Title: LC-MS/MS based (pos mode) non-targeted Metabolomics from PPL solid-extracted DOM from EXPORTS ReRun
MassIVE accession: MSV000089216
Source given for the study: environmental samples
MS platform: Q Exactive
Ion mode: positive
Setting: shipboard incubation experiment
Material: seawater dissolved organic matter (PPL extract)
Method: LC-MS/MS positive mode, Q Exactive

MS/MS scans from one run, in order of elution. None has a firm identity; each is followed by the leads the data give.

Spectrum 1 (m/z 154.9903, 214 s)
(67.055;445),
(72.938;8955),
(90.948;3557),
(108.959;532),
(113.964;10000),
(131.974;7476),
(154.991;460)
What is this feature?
Likely inorganic or metal-containing ion. (p = 0.80)

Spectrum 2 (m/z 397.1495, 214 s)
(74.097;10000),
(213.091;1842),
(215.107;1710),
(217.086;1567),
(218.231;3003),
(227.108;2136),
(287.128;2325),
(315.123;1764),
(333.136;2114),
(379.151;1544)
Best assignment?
Likely formula C19H24O9 ([M+H]+, ion C19H25O9+). (p = 0.89)

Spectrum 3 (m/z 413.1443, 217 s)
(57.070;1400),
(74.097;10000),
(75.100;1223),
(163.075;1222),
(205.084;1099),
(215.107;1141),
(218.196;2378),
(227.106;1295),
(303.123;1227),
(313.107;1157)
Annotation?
Likely formula C19H24O10 ([M+H]+, ion C19H25O10+). Much of the strong signal is not assigned to this ion.

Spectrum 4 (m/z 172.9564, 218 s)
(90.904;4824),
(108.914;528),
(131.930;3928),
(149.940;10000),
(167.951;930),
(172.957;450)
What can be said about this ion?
Likely inorganic or metal-containing ion. (p = 0.80)

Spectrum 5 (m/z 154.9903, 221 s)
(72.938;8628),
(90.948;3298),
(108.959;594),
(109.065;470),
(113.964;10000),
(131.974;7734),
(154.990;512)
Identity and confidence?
Likely inorganic or metal-containing ion. (p = 0.80)

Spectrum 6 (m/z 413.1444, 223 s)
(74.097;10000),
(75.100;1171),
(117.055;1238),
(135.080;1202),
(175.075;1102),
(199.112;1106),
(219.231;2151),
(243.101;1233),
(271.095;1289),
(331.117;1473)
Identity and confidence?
Ion formula probably C19H25O10+. Much of the strong signal is not assigned to this ion.

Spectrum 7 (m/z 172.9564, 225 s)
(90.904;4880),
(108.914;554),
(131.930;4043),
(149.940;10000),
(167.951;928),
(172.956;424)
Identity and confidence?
Likely inorganic or metal-containing ion. (p = 0.80)

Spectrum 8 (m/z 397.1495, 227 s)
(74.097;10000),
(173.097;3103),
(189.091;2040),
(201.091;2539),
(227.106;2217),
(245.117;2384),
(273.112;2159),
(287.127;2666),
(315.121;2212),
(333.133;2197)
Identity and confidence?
Ion formula probably C19H25O9+. A better scan would help confirm this.

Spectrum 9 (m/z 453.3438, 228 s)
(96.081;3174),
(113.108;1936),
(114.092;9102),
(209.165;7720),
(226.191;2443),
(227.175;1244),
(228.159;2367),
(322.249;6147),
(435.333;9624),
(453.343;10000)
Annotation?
The ion is C24H45N4O4+. Class: Lactams. (p = 0.99)

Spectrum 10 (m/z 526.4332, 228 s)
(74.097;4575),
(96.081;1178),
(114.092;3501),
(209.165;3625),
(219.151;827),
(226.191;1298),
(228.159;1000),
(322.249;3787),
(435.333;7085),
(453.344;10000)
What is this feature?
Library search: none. No formula scored well. Fragments with one fitting formula: 114.092 C6H12NO+, 96.081 C6H10N+, 74.097 C4H12N+.

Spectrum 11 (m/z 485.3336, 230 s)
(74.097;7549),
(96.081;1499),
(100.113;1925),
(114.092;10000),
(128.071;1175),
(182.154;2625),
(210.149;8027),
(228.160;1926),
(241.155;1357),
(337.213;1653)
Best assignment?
Likely formula C24H44N4O6 ([M+H]+, ion C24H45N4O6+). A better scan would help confirm this. (p = 0.91)

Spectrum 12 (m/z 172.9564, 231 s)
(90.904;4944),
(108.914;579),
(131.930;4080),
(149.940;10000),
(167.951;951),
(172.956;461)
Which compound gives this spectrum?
Likely inorganic or metal-containing ion. (p = 0.80)

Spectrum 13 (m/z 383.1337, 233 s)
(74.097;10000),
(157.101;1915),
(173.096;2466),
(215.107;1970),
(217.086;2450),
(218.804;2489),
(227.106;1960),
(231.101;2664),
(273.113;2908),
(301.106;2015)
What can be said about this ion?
Likely formula C18H22O9 ([M+H]+, ion C18H23O9+). (p = 0.91)

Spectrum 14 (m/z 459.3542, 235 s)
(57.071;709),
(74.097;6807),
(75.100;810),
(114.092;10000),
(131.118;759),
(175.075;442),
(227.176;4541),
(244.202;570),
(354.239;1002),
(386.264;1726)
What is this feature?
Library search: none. Tentative formulas, best first: C23H47N4O5+ (64% of fragment height). Fragments with one fitting formula: 131.118 C6H15N2O+, 114.092 C6H12NO+, 74.097 C4H12N+.

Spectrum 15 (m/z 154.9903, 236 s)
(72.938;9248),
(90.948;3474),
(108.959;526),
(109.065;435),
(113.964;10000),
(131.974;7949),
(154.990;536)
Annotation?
Likely inorganic or metal-containing ion. (p = 0.80)
